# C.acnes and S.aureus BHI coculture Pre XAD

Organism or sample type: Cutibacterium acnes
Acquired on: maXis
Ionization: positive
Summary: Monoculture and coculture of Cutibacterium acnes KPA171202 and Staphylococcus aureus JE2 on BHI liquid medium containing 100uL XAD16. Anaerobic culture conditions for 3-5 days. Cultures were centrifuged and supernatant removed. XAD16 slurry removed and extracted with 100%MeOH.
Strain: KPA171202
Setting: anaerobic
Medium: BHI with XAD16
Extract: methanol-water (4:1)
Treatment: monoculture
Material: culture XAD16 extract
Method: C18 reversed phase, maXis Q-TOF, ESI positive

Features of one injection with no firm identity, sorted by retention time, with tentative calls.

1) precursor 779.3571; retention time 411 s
779.357 Th / 100 C37H52N6NaO11+ precursor
680.293 Th / 26
244.128 Th / 15
681.292 Th / 14
177.111 Th / 11
133.088 Th / 11
191.127 Th / 8
200.127 Th / 8 C10H18NO3+
229.153 Th / 6 C9H22N2NaO3+
344.183 Th / 6
610.289 Th / 4
245.130 Th / 4
183.150 Th / 4 C10H19N2O+
440.242 Th / 4
130.066 Th / 3
245.111 Th / 3
421.246 Th / 3
329.190 Th / 3
Result: Ion formula probably C37H52N6NaO11+. Another ion of the same compound would help confirm this. Confidence 0.77.

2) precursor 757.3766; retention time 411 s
344.182 Th / 100 C15H26N3O6+
227.103 Th / 46
267.134 Th / 43
199.108 Th / 24 C9H15N2O3+
345.184 Th / 20
229.117 Th / 16 C10H17N2O4+
201.124 Th / 9 C9H17N2O3+
247.127 Th / 8
268.136 Th / 8
228.105 Th / 7
177.112 Th / 6
245.118 Th / 6 C15H17O3+
176.037 Th / 5
133.086 Th / 5
247.072 Th / 5
129.102 Th / 4 C6H13N2O+
414.195 Th / 4
200.106 Th / 4
Result: Ion formula probably C37H53N6O11+. Confidence 0.78.

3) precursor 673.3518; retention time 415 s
673.353 Th / 100 C31H50N6NaO9+ precursor
545.293 Th / 24
628.330 Th / 16 C30H47N5NaO8+ loss of CH3NO
546.296 Th / 9
462.231 Th / 8 C20H33N5NaO6+
656.325 Th / 8 C31H47N5NaO9+ loss of NH3
133.086 Th / 7
402.236 Th / 6
629.341 Th / 4 C30H48N5NaO8+•
266.112 Th / 4
177.111 Th / 3
448.242 Th / 3
463.234 Th / 3
657.329 Th / 2
334.172 Th / 2
499.294 Th / 2
199.094 Th / 2
191.128 Th / 2
Result: Ion C31H50N6NaO9+, likely [M+Na]+ of C31H50N6O9; structure open. Confidence 0.76.

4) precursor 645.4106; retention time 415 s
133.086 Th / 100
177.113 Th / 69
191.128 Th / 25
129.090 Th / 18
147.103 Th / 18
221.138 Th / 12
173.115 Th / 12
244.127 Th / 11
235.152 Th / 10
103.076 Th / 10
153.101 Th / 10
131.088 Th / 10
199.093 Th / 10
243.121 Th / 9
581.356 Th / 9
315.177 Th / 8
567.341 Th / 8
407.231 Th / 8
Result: Small ions: 133.086 C6H13O3+, 103.076 C5H11O2+. Possible markers: 133.086 (polyethylene glycol unit).

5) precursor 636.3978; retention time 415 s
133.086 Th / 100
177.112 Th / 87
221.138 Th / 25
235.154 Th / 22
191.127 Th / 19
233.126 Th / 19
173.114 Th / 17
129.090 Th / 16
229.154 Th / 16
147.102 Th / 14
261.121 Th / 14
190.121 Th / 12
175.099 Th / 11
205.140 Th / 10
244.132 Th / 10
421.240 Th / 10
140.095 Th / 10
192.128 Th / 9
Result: Small ions: 147.102 C7H15O3+.

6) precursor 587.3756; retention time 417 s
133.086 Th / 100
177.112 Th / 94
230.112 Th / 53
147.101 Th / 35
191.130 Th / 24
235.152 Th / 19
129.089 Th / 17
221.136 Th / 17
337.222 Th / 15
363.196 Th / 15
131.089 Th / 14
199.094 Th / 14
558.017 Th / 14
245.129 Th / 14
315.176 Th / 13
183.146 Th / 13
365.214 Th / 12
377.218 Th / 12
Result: Unassigned.

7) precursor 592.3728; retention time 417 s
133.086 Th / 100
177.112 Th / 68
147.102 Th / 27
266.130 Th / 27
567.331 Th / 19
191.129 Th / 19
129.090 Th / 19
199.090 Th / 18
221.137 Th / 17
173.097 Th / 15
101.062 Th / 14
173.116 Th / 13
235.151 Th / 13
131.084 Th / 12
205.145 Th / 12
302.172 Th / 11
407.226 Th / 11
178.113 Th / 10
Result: Small ions: 133.086 C6H13O3+. Possible markers: 133.086 (polyethylene glycol unit).

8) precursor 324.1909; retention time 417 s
179.118 Th / 100 C10H15N2O+
207.113 Th / 32 C11H15N2O2+
180.124 Th / 17
324.190 Th / 11 C16H26N3O4+ precursor
178.074 Th / 11 C9H10N2O2+•
137.066 Th / 9
150.078 Th / 9
147.078 Th / 8
239.139 Th / 7 C12H19N2O3+ loss of C4H7NO
151.121 Th / 7
184.135 Th / 7
150.097 Th / 6
227.103 Th / 6 C10H15N2O4+ loss of C6H11N
167.085 Th / 6 C13H11+
167.117 Th / 6 C9H15N2O+
285.012 Th / 6
202.055 Th / 6
296.198 Th / 5 C15H26N3O3+ loss of CO
Result: Ion formula probably C16H26N3O4+. Confidence 0.73.

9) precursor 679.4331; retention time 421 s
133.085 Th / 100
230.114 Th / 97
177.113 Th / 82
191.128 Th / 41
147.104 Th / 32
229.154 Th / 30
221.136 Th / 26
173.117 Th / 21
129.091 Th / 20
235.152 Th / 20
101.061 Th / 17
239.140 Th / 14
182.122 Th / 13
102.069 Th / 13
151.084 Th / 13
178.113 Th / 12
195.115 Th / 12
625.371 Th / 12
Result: Not annotated.

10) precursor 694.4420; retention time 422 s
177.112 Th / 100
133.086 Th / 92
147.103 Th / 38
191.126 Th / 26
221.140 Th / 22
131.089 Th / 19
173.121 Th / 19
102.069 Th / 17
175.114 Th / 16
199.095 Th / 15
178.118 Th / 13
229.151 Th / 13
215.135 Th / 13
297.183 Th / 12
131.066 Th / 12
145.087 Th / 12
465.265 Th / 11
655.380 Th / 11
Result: Small ions: 145.087 C7H13O3+, 133.086 C6H13O3+. Possible markers: 133.086 (polyethylene glycol unit).

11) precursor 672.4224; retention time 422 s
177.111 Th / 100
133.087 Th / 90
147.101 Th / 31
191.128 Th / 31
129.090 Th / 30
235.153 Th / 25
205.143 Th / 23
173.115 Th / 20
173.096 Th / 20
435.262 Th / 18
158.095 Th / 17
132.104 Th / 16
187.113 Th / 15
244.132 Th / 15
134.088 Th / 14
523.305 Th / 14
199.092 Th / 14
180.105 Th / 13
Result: Small ions: 133.087 C6H13O3+. Possible markers: 133.087 (polyethylene glycol unit).

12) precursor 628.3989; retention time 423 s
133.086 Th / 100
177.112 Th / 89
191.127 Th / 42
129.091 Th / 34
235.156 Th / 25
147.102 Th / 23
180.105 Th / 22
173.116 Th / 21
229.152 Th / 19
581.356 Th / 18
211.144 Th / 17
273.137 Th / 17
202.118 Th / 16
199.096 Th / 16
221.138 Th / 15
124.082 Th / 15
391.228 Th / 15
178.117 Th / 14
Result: Small ions: 147.102 C7H15O3+.

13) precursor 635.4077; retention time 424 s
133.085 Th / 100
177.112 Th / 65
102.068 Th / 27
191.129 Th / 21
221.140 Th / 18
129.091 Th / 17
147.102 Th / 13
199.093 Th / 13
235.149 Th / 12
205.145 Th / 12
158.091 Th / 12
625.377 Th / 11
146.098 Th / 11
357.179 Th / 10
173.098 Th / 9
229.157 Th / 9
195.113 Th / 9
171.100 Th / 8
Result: Small ions: 147.102 C7H15O3+.

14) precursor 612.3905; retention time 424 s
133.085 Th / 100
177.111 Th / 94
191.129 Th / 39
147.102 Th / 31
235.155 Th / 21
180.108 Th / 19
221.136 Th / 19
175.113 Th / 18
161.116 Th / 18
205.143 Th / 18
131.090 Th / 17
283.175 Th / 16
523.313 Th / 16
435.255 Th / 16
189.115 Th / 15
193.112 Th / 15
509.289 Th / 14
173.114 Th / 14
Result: Small ions: 147.102 C7H15O3+.

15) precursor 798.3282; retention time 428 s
798.328 Th / 100 C35H49N7NaO13+ precursor
459.186 Th / 71
460.188 Th / 18
574.212 Th / 12
528.212 Th / 7
372.151 Th / 6
711.298 Th / 5
780.317 Th / 4 C35H47N7NaO12+ loss of H2O
133.086 Th / 4 C6H13O3+
362.137 Th / 4
397.184 Th / 4
556.198 Th / 4
461.197 Th / 4
568.245 Th / 3
229.156 Th / 3
177.114 Th / 3
575.233 Th / 3
441.176 Th / 2
Result: Ion C35H49N7NaO13+, likely [M+Na]+ of C35H49N7O13; structure open. Likely class: Polypeptides. Another ion of the same compound would help confirm this. Confidence 0.87.

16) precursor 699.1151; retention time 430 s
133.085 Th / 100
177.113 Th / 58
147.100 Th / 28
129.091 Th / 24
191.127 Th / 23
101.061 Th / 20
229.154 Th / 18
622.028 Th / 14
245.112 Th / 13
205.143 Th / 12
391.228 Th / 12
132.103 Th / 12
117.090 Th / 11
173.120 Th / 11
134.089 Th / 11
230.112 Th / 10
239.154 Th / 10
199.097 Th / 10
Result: Small ions: 101.061 C5H9O2+.

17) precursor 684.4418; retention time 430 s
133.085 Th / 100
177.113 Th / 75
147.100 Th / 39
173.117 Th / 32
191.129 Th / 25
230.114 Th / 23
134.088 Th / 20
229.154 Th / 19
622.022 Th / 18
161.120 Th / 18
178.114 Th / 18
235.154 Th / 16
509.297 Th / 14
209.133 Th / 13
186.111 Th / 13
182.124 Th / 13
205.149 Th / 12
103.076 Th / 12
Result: Small ions: 103.076 C5H11O2+.

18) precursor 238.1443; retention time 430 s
178.122 Th / 100 C11H16NO+ loss of C2H4O2
136.112 Th / 16 C9H14N+
179.125 Th / 14
238.142 Th / 10 C13H20NO3+ precursor
148.076 Th / 10 C9H10NO+ loss of C4H10O2
109.065 Th / 8 C7H9O+
150.128 Th / 6 C10H16N+ loss of C3H4O3
137.115 Th / 3
119.087 Th / 2
Result: Ion C13H20NO3+, likely [M+H]+ of C13H19NO3; structure open. Confidence 0.85.

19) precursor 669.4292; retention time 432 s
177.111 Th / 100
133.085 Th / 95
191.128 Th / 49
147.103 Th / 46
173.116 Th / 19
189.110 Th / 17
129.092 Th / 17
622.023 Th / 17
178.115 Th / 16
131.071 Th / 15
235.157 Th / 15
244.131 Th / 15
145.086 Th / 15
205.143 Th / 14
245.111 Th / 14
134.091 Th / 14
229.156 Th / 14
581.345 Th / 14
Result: Small ions: 131.071 C6H11O3+, 129.092 C7H13O2+.

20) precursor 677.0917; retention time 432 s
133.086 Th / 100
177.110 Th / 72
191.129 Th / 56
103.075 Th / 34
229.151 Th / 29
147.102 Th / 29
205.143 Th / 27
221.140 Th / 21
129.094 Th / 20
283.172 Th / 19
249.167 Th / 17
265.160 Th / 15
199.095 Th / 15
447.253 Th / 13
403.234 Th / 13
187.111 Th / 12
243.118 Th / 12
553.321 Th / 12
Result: Small ions: 147.102 C7H15O3+.

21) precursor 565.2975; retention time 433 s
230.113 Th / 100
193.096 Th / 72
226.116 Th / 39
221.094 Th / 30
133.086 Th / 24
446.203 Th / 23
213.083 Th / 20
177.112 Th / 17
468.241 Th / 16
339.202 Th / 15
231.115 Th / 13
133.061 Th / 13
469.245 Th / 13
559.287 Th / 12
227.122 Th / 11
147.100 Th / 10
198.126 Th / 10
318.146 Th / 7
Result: Small ions: 133.086 C6H13O3+. Possible markers: 133.086 (polyethylene glycol unit).

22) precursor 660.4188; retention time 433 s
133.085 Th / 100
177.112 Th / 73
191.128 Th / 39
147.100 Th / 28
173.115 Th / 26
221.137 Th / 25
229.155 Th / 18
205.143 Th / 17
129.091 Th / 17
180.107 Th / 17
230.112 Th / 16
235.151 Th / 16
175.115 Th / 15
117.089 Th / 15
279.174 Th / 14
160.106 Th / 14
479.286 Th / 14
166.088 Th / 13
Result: No confident match or formula.

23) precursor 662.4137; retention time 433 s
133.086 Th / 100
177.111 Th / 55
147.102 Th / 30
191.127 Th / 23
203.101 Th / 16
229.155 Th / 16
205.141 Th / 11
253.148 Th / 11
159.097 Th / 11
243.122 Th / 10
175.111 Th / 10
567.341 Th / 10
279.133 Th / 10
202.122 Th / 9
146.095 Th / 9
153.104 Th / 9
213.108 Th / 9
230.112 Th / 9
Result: Small ions: 147.102 C7H15O3+.

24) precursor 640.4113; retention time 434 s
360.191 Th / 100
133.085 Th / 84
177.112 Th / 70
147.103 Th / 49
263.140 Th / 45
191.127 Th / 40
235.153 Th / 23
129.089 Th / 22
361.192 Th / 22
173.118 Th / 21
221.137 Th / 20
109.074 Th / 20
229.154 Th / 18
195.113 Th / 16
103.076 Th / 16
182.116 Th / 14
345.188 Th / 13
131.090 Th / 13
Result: Small ions: 173.118 C9H17O3+, 103.076 C5H11O2+.

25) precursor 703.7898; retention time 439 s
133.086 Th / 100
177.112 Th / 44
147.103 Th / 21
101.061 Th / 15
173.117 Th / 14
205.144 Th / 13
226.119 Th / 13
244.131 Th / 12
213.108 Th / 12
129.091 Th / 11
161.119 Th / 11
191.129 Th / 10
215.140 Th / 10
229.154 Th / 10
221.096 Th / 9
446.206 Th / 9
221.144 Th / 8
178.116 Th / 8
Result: Small ions: 133.086 C6H13O3+. Possible markers: 133.086 (polyethylene glycol unit).
